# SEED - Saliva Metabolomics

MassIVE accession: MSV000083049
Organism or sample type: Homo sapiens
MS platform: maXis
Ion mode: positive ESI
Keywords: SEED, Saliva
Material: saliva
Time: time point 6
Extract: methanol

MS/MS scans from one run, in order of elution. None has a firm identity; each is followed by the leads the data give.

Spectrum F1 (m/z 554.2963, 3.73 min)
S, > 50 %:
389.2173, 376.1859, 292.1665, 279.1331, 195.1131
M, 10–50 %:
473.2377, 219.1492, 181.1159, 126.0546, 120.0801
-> No confident match or formula.

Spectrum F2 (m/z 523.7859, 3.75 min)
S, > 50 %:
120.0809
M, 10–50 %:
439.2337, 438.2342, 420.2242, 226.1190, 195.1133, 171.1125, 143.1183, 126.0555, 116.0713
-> By mass alone: 116.0713 C5H10NO2+.

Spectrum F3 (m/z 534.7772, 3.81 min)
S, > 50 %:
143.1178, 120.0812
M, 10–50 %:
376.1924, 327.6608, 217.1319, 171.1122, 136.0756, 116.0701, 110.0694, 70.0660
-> By mass alone: 116.0701 C5H10NO2+, 70.0660 C4H8N+.

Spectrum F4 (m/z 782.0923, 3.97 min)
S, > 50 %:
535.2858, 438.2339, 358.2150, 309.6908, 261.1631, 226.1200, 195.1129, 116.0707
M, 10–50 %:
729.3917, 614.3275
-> By mass alone: 116.0707 C5H10NO2+.

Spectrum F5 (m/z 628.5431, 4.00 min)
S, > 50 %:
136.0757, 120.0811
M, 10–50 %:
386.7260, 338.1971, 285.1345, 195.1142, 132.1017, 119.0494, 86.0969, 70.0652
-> By mass alone: 86.0969 C5H12N+, 70.0652 C4H8N+.

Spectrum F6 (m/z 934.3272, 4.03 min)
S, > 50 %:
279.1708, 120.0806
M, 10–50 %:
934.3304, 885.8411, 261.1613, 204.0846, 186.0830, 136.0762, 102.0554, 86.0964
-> By mass alone: 102.0554 C4H8NO2+, 86.0964 C5H12N+.

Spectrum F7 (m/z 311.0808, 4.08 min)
S, > 50 %:
156.0769 [C6H10N3O2+ (piece *Nc1cc(OC)nc(OC)n1)]
M, 10–50 %:
311.0803 [precursor], 245.1034 [C12H13N4O2+ (H2O2S lost)], 173.0582, 156.0115 [C6H6NO2S+ (piece *S(=O)(=O)c1ccc(N)cc1)], 154.0607 [C6H8N3O2+ (piece *Nc1cc(OC)nc(OC)n1)], 108.0448 [C6H6NO+], 92.0501 [C6H6N+ (piece *c1ccc(N)cc1)]
W, ≤ 10 %:
218.0234 [C6H8N3O4S+ (piece *S(=O)(=O)Nc1cc(OC)nc(OC)n1)], 155.0687
-> [M+H]+ of C12H14N4O4S, probably Sulfadimethoxine, COc1cc(NS(=O)(=O)c2ccc(N)cc2)nc(OC)n1.
Ranked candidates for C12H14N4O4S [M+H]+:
  Sulfadimethoxine, COc1cc(NS(=O)(=O)c2ccc(N)cc2)nc(OC)n1 0.79
  sulphamoprine, COc1cc(OC)nc(NS(=O)(=O)c2ccc(N)cc2)n1 0.09
  Sulfadoxine, COc1ncnc(NS(=O)(=O)c2ccc(N)cc2)c1OC 0.05
  not listed 0.07

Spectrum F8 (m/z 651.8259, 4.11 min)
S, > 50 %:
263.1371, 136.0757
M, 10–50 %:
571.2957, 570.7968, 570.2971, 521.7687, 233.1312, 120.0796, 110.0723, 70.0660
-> By mass alone: 70.0660 C4H8N+.

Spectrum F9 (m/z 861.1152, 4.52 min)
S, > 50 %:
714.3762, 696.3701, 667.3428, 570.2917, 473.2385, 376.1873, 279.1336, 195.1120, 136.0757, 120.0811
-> Unassigned.

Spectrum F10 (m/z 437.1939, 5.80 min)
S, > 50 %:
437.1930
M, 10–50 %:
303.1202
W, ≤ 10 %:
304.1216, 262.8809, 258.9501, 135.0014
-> Tentative composition C24H30NaO6+. A better scan would help confirm this.

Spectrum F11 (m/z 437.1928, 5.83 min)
S, > 50 %:
437.1925 [precursor]
M, 10–50 %:
303.1199 [C15H20NaO5+]
W, ≤ 10 %:
304.1230, 229.0810
-> Likely formula C24H30O6 ([M+Na]+, ion C24H30NaO6+). A better scan would help confirm this.
Ranked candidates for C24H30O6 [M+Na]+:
  Dimethyldibenzylidene sorbitol, Cc1ccc(C2OC3COC(c4ccc(C)c(C)c4)OC3C(C(O)CO)O2)cc1C 0.21
  CCc1ccc(C2OC3COC(c4ccc(CC)cc4)OC3C(C(O)CO)O2)cc1 0.05
  Cc1ccc(C2OC3COC(c4ccc(C)cc4C)OC3C(C(O)CO)O2)c(C)c1 0.04
  Cc1ccc(C2OCC(C3OC(c4ccc(C)c(C)c4)OC3C(O)CO)O2)cc1C 0.04
  not listed 0.66

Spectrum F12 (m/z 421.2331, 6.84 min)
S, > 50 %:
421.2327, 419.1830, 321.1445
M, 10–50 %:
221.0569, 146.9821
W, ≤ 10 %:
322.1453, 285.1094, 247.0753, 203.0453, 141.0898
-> Likely formula C18H39O7P ([M+Na]+, ion C18H39NaO7P+).

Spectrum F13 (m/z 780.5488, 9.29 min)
S, > 50 %:
780.5506 [precursor], 184.0740
M, 10–50 %:
722.4827 [C38H70NNaO8P+ (C4H10 lost)], 721.4748 [C39H71NaO8P+ (C3H9N lost)], 598.4890, 597.4872, 575.5000, 146.9826 [C2H5NaO4P+]
W, ≤ 10 %:
576.5073, 207.9980 [C3H8NNaO6P+]
-> Tentative composition C42H80NNaO8P+.

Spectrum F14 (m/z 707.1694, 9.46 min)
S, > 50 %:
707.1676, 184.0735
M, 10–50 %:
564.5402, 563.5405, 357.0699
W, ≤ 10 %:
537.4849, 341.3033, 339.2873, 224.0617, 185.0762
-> Likely siloxane background ion. A better scan would help confirm this.

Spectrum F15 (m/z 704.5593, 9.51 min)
S, > 50 %:
563.5390 [C37H71O3+], 184.0739 [C5H15NO4P+]
M, 10–50 %:
603.5393 [C39H71O4+], 564.5440, 371.0991, 356.0679, 355.0677, 339.2907 [C21H39O3+], 299.0628, 282.2797 [C18H36NO+]
-> The ion is C39H79NO7P+. Likely class: Glycerophospholipids. A better scan would help confirm this.

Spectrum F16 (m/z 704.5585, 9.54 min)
S, > 50 %:
564.5412, 563.5390 [C37H71O3+], 184.0732 [C5H15NO4P+]
M, 10–50 %:
603.5326 [C39H71O4+], 565.5505, 355.0719, 340.2936, 339.2897 [C21H39O3+]
W, ≤ 10 %:
308.2924 [C20H38NO+], 265.2549 [C18H33O+]
-> Tentative composition C39H79NO7P+. Likely class: Glycerophospholipids.

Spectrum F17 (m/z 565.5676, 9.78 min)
S, > 50 %:
310.3110 [C20H40NO+], 282.2800 [C18H36NO+]
M, 10–50 %:
327.3375 [C20H43N2O+], 311.3144, 309.3280 [C20H41N2+], 299.3048 [C18H39N2O+], 283.2831, 281.2945 [C18H37N2+]
W, ≤ 10 %:
565.5630 [precursor], 300.3118
-> [M+H]+ of C36H72N2O2; probably N-[2-(hexadecanoylamino)ethyl]octadecanamide, CCCCCCCCCCCCCCCCCC(=O)NCCNC(=O)CCCCCCCCCCCCCCC or a near isomer. Likely class: Fatty Acyls.
Ranked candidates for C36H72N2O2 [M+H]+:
  N-[2-(hexadecanoylamino)ethyl]octadecanamide, CCCCCCCCCCCCCCCCCC(=O)NCCNC(=O)CCCCCCCCCCCCCCC 0.73
  not listed 0.27

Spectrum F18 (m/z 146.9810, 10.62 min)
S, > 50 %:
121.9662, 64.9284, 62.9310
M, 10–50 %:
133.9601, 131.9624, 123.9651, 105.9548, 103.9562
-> Likely inorganic or metal-containing ion.

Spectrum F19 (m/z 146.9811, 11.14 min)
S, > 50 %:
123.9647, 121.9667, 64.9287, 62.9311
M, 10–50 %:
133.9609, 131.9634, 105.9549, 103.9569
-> Likely inorganic or metal-containing ion.

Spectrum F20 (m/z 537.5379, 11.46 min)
S, > 50 %:
282.2805 [C18H36NO+]
M, 10–50 %:
299.3057 [C18H39N2O+], 283.2832, 281.2964 [C18H37N2+]
W, ≤ 10 %:
537.5372 [precursor], 300.3090
-> [M+H]+ of C34H68N2O2; a weak lead is N-[2-(hexadecanoylamino)ethyl]hexadecanamide, CCCCCCCCCCCCCCCC(=O)NCCNC(=O)CCCCCCCCCCCCCCC or something close to it.
Ranked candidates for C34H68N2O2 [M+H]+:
  N-[2-(hexadecanoylamino)ethyl]hexadecanamide, CCCCCCCCCCCCCCCC(=O)NCCNC(=O)CCCCCCCCCCCCCCC 0.68
  not listed 0.32

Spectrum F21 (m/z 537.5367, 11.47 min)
S, > 50 %:
282.2806 [C18H36NO+]
M, 10–50 %:
299.3072 [C18H39N2O+], 283.2839, 281.2966 [C18H37N2+]
W, ≤ 10 %:
537.5371 [precursor], 300.3095, 284.2869
-> [M+H]+ of C34H68N2O2; a weak lead is N-[2-(hexadecanoylamino)ethyl]hexadecanamide, CCCCCCCCCCCCCCCC(=O)NCCNC(=O)CCCCCCCCCCCCCCC or something close to it.
Ranked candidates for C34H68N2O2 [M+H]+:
  N-[2-(hexadecanoylamino)ethyl]hexadecanamide, CCCCCCCCCCCCCCCC(=O)NCCNC(=O)CCCCCCCCCCCCCCC 0.68
  not listed 0.32

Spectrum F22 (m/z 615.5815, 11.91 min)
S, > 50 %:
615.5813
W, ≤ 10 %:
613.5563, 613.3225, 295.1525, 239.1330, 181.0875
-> The ion is C38H76N2NaO2+. This ion alone may not settle the call.

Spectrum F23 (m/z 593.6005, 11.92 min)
S, > 50 %:
310.3127 [C20H40NO+]
M, 10–50 %:
327.3394 [C20H43N2O+], 311.3157, 309.3264 [C20H41N2+]
W, ≤ 10 %:
593.5980 [precursor], 591.4256, 590.4402, 328.3425, 312.3198, 90.9765
-> [M+H]+ of C38H76N2O2; probably CCCCCCCCCCCCCCCCCC(=O)NCCNC(=O)CCCCCCCCCCCCCCCCC or a near isomer.
Ranked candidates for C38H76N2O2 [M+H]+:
  CCCCCCCCCCCCCCCCCC(=O)NCCNC(=O)CCCCCCCCCCCCCCCCC 0.75
  not listed 0.25

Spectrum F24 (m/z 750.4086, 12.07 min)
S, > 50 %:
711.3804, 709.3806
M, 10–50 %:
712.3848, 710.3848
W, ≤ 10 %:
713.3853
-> Formula candidates: C39H60NO13+ 0.08.

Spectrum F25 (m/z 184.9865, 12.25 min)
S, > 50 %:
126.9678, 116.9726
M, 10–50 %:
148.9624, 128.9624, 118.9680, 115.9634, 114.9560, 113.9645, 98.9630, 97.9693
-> Likely inorganic or metal-containing ion.

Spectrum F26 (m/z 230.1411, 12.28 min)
S, > 50 %:
230.1403 [precursor], 124.0871 [C6H10N3+]
M, 10–50 %:
174.9015, 156.8881, 149.0832 [C7H9N4+ (C5H7N lost)], 148.0863 [C8H10N3+ (C4H6N2 lost)], 146.9047, 118.9670, 107.0608 [C6H7N2+], 84.9595
-> Tentative composition C12H16N5+. A better scan would help confirm this.

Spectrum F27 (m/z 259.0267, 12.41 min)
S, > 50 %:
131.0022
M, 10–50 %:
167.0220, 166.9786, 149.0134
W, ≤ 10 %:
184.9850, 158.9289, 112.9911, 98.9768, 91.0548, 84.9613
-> Likely metal adduct ion.

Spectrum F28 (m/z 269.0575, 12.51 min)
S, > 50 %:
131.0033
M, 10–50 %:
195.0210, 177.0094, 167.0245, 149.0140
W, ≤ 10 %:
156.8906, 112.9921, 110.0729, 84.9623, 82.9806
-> Likely metal adduct ion.

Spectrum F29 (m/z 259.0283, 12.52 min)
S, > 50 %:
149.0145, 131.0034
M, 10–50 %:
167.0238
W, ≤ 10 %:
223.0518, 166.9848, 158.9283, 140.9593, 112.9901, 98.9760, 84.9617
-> Likely metal adduct ion.
